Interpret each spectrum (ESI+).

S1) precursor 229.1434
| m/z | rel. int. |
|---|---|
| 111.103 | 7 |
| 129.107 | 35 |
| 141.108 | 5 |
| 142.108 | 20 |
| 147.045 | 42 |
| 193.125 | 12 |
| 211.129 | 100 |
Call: Best ion formula, uncertain: C12H21O4+. A better scan would help confirm this. It comes off at 221 s.

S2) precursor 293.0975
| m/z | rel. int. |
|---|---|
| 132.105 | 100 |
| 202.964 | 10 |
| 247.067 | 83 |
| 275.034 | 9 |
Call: Best ion formula, uncertain: C10H17N2O8+. Another ion of the same compound would help confirm this. Some main peaks are unassigned, so the spectrum may be mixed. It comes off at 222 s.

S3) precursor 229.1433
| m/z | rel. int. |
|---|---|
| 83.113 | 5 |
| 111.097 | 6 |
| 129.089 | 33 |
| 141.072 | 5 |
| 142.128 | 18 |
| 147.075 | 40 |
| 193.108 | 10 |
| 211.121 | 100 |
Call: Best ion formula, uncertain: C12H21O4+. A better scan would help confirm this. Some main peaks are unassigned, so the spectrum may be mixed. It comes off at 222 s.

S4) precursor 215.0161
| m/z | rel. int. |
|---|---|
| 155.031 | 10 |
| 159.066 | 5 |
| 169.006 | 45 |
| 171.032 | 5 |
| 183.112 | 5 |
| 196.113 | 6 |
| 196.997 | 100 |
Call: Ion formula C6H8NaO7+; adduct and structure open. A better scan would help confirm this. Some main peaks are unassigned, so the spectrum may be mixed. It comes off at 222 s.

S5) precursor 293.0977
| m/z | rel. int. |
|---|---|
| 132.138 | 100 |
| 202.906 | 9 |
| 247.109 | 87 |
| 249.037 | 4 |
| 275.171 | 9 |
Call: Likely metal adduct ion. A better scan would help confirm this. Confidence 0.81. It comes off at 223 s.

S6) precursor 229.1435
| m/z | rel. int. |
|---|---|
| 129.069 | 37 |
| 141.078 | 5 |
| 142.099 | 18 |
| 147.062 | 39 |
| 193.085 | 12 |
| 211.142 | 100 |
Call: Best ion formula, uncertain: C12H21O4+. A better scan would help confirm this. Some main peaks are unassigned, so the spectrum may be mixed. It comes off at 223 s.

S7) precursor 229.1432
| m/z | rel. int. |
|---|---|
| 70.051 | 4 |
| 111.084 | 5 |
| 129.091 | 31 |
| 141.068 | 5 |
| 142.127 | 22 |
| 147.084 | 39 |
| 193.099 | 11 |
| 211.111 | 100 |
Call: Best ion formula, uncertain: C12H21O4+. A better scan would help confirm this. Some main peaks are unassigned, so the spectrum may be mixed. It comes off at 224 s.

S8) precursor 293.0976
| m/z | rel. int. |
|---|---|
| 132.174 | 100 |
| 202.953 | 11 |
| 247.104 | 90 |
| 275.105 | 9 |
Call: Likely metal adduct ion. A better scan would help confirm this. Confidence 0.80. It comes off at 225 s.

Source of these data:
Organism: Homo sapiens
Instrument: LTQ Orbitrap Velos (Thermo Scientific)
Study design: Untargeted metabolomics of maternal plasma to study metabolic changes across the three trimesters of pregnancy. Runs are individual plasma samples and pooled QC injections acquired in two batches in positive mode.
Material: maternal plasma
Study: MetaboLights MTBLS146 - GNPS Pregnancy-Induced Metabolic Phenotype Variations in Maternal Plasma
Tags: Homo sapiens
Repository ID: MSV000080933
